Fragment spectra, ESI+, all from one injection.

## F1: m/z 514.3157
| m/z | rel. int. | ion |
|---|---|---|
| 100.113 | 100 | C6H14N+ |
| 119.086 | 25 | C9H11+ |
| 80.949 | 13 |  |
| 83.086 | 9 | C6H11+ |
| 244.871 | 5 |  |
| 74.097 | 4 | C4H12N+ |
| 135.081 | 4 | C9H11O+ |
| 101.116 | 4 |  |
| 82.946 | 4 |  |
| 302.830 | 4 |  |
| 71.086 | 3 |  |
| 129.055 | 3 |  |
| 84.081 | 3 |  |
| 123.117 | 3 |  |
| 101.108 | 3 |  |
| 202.108 | 3 |  |
| 164.932 | 3 |  |
| 105.070 | 3 |  |
| 85.102 | 3 |  |
| 89.060 | 3 |  |
| 222.878 | 2 |  |
| 120.058 | 2 |  |
| 57.071 | 2 |  |
| 147.065 | 2 |  |
-> Ion formula probably C30H44NO6+. (p = 0.81). It comes off at 1.6 min.

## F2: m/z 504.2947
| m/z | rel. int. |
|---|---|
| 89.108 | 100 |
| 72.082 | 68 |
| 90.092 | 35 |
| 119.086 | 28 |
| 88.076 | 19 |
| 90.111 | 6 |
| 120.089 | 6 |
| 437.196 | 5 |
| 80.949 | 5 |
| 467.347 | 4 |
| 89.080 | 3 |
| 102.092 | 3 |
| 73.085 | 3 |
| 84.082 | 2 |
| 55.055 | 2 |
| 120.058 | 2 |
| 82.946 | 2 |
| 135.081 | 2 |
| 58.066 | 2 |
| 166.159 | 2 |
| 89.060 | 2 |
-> Low-mass fragments fit 119.086 C9H11+, 90.092 C4H12NO+, 89.108 C4H13N2+, 88.076 C4H10NO+, 72.082 C4H10N+. It comes off at 1.6 min.

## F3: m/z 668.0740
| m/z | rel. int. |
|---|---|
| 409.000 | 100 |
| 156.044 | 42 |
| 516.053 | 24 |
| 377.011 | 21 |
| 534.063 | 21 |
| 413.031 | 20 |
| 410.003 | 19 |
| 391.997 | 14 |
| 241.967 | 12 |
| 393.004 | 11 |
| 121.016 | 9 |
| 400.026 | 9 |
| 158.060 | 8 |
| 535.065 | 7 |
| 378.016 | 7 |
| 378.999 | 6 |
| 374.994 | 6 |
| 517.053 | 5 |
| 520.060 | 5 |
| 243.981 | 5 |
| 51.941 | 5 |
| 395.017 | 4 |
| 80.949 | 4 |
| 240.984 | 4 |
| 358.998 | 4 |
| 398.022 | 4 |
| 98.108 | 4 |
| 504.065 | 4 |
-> Low-mass fragments fit 158.060 C10H8NO+. It comes off at 1.8 min.

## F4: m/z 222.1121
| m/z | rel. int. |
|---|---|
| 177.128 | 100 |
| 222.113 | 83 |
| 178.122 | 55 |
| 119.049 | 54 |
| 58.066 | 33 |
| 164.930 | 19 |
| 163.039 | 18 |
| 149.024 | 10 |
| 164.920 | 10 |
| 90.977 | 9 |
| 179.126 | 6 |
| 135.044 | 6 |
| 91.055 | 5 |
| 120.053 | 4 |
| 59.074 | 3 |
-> The ion is C12H16NO3+. This scan alone may not settle the call. It comes off at 1.6 min.

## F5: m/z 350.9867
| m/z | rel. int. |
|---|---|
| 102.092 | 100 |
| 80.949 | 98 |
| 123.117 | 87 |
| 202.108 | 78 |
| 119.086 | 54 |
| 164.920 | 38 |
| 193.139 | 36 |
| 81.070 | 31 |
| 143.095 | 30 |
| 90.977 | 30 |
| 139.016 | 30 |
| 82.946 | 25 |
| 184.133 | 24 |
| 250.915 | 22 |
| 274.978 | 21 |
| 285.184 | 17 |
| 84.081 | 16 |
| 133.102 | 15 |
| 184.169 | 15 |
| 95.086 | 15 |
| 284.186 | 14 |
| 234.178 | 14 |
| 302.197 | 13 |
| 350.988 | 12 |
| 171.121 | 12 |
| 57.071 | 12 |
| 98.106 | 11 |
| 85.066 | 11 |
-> Low-mass fragments fit 133.102 C10H13+, 119.086 C9H11+, 102.092 C5H12NO+, 84.081 C5H10N+, 81.070 C6H9+. Commonly read as 84.081 (lysine or pipecolate immonium), though other structures fit. It comes off at 1.5 min.

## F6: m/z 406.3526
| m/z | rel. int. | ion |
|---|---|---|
| 360.324 | 100 |  |
| 406.356 | 80 | C22H48NO5+ precursor |
| 300.290 | 41 | C18H38NO2+ |
| 80.949 | 36 |  |
| 361.326 | 20 |  |
| 344.317 | 20 | C20H42NO3+ (loss of C2H6O2) |
| 82.945 | 17 |  |
| 90.977 | 13 |  |
| 256.263 | 11 | C16H34NO+ |
| 164.919 | 10 |  |
| 301.293 | 8 |  |
| 220.935 | 7 |  |
| 222.879 | 4 |  |
| 290.864 | 4 |  |
| 244.871 | 4 |  |
| 123.117 | 4 |  |
| 89.060 | 4 |  |
| 132.102 | 4 |  |
| 98.104 | 3 |  |
| 164.931 | 3 |  |
| 238.164 | 3 |  |
| 96.922 | 3 |  |
-> Likely CCCCCCCCCCCCN(CCOCCO)CCOCCOCCO or a close isomer (C22H47NO5, [M+H]+). (p = 0.73). It comes off at 1.6 min.
Ranked candidates for C22H47NO5 [M+H]+: CCCCCCCCCCCCN(CCOCCO)CCOCCOCCO: 73% | something else: 27%

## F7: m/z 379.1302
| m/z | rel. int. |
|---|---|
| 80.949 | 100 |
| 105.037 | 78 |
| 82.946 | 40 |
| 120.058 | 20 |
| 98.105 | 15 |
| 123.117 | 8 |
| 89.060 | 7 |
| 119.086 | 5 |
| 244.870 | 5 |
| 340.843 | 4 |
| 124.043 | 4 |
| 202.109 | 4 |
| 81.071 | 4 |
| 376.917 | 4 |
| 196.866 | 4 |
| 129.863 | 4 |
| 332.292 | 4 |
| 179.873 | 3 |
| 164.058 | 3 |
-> The ion is C21H24KO4+. This ion alone may not settle the call. Much of the strong signal is not assigned to this ion. It comes off at 1.6 min.

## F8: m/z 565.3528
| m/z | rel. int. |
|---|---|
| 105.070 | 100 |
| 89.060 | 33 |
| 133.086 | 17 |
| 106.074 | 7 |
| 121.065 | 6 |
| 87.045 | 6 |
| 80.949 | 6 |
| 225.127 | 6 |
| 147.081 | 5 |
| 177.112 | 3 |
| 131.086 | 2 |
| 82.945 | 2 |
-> Low-mass fragments fit 133.086 C6H13O3+, 121.065 C8H9O+, 105.070 C8H9+, 89.060 C4H9O2+, 87.045 C4H7O2+. Commonly read as 133.086 (polyethylene glycol unit), 89.060 (polyethylene glycol unit), though other structures fit. It comes off at 1.7 min.

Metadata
Source: Mus musculus
Acquired on: Q Exactive Plus
Material: cells
Treatment: acetamiprid
Strain: Neuro-2a
Title: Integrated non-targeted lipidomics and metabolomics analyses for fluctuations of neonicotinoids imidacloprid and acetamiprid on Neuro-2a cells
